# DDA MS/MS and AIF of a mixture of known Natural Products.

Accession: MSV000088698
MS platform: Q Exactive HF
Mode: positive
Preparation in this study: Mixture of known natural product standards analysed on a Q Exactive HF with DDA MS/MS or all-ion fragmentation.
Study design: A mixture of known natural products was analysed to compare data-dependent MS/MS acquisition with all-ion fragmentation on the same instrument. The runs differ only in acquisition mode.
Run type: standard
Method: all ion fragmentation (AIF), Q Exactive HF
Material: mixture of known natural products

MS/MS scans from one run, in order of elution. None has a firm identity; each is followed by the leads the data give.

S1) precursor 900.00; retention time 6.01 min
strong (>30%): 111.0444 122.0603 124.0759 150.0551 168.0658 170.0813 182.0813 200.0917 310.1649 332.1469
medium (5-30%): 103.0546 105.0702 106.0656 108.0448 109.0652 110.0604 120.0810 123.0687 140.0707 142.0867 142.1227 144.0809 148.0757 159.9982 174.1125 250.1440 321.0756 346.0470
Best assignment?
Fragments with one fitting formula: 174.1125 C8H16NO3+, 170.0813 C8H12NO3+, 168.0658 C8H10NO3+, 144.0809 C10H10N+, 142.1227 C8H16NO+, 142.0867 C7H12NO2+, 140.0707 C7H10NO2+, 124.0759 C7H10NO+, 122.0603 C7H8NO+, 120.0810 C8H10N+, 111.0444 C6H7O2+, 110.0604 C6H8NO+, 109.0652 C7H9O+, 108.0448 C6H6NO+, 106.0656 C7H8N+, 105.0702 C8H9+, 103.0546 C8H7+. Formula: undetermined. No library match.

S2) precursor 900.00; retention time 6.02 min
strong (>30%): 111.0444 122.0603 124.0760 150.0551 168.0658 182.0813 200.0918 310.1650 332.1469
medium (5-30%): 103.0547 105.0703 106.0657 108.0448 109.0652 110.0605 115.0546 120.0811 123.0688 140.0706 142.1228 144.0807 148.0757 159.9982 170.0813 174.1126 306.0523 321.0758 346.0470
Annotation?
Fragments with one fitting formula: 174.1126 C8H16NO3+, 170.0813 C8H12NO3+, 168.0658 C8H10NO3+, 144.0807 C10H10N+, 142.1228 C8H16NO+, 140.0706 C7H10NO2+, 124.0760 C7H10NO+, 122.0603 C7H8NO+, 120.0811 C8H10N+, 115.0546 C9H7+, 111.0444 C6H7O2+, 110.0605 C6H8NO+, 109.0652 C7H9O+, 108.0448 C6H6NO+, 106.0657 C7H8N+, 105.0703 C8H9+, 103.0547 C8H7+. Formula: undetermined. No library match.

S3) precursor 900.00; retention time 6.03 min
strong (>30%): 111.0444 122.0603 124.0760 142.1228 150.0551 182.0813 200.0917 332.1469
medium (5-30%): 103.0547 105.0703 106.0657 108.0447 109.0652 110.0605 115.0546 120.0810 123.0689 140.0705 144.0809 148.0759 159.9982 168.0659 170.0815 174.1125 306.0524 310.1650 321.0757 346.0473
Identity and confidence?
Fragments with one fitting formula: 174.1125 C8H16NO3+, 170.0815 C8H12NO3+, 168.0659 C8H10NO3+, 144.0809 C10H10N+, 142.1228 C8H16NO+, 140.0705 C7H10NO2+, 124.0760 C7H10NO+, 122.0603 C7H8NO+, 120.0810 C8H10N+, 115.0546 C9H7+, 111.0444 C6H7O2+, 110.0605 C6H8NO+, 109.0652 C7H9O+, 108.0447 C6H6NO+, 106.0657 C7H8N+, 105.0703 C8H9+, 103.0547 C8H7+. Formula: undetermined. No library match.

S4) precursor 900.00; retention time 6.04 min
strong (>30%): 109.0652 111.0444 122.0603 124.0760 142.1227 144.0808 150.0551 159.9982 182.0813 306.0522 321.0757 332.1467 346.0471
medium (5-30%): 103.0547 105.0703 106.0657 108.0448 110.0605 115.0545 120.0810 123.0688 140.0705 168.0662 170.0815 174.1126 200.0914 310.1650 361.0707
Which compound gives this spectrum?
Fragments with one fitting formula: 174.1126 C8H16NO3+, 170.0815 C8H12NO3+, 168.0662 C8H10NO3+, 144.0808 C10H10N+, 142.1227 C8H16NO+, 140.0705 C7H10NO2+, 124.0760 C7H10NO+, 122.0603 C7H8NO+, 120.0810 C8H10N+, 115.0545 C9H7+, 111.0444 C6H7O2+, 110.0605 C6H8NO+, 109.0652 C7H9O+, 108.0448 C6H6NO+, 106.0657 C7H8N+, 105.0703 C8H9+, 103.0547 C8H7+. Formula: undetermined. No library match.

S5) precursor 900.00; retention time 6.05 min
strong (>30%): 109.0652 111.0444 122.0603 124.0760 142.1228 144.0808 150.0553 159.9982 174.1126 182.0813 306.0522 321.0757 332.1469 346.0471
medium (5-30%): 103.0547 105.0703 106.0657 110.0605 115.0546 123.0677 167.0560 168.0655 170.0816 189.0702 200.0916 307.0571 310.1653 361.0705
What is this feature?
Fragments with one fitting formula: 174.1126 C8H16NO3+, 170.0816 C8H12NO3+, 168.0655 C8H10NO3+, 144.0808 C10H10N+, 142.1228 C8H16NO+, 124.0760 C7H10NO+, 122.0603 C7H8NO+, 115.0546 C9H7+, 111.0444 C6H7O2+, 110.0605 C6H8NO+, 109.0652 C7H9O+, 106.0657 C7H8N+, 105.0703 C8H9+, 103.0547 C8H7+. Formula: undetermined. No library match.

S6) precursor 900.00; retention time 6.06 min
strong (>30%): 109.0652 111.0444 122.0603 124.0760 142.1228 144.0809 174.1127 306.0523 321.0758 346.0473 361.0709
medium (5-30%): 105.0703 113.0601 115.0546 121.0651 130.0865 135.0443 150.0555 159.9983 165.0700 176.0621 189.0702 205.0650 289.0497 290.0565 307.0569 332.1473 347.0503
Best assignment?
Fragments with one fitting formula: 174.1127 C8H16NO3+, 144.0809 C10H10N+, 142.1228 C8H16NO+, 130.0865 C6H12NO2+, 124.0760 C7H10NO+, 122.0603 C7H8NO+, 121.0651 C8H9O+, 115.0546 C9H7+, 113.0601 C6H9O2+, 111.0444 C6H7O2+, 109.0652 C7H9O+, 105.0703 C8H9+. Formula: undetermined. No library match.

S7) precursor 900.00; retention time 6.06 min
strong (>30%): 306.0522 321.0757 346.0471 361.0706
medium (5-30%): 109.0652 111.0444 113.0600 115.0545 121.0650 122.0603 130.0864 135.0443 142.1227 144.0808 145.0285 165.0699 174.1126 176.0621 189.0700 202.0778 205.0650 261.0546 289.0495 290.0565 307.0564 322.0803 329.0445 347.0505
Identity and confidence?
Fragments with one fitting formula: 174.1126 C8H16NO3+, 144.0808 C10H10N+, 142.1227 C8H16NO+, 130.0864 C6H12NO2+, 122.0603 C7H8NO+, 121.0650 C8H9O+, 115.0545 C9H7+, 113.0600 C6H9O2+, 111.0444 C6H7O2+, 109.0652 C7H9O+. Formula: undetermined. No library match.

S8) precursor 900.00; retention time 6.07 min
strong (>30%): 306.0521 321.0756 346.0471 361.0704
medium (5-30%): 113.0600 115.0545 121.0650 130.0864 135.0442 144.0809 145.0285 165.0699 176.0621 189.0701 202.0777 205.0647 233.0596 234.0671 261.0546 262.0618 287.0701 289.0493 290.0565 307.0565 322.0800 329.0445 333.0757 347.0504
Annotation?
Fragments with one fitting formula: 144.0809 C10H10N+, 130.0864 C6H12NO2+, 121.0650 C8H9O+, 115.0545 C9H7+, 113.0600 C6H9O2+. Formula: undetermined. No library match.
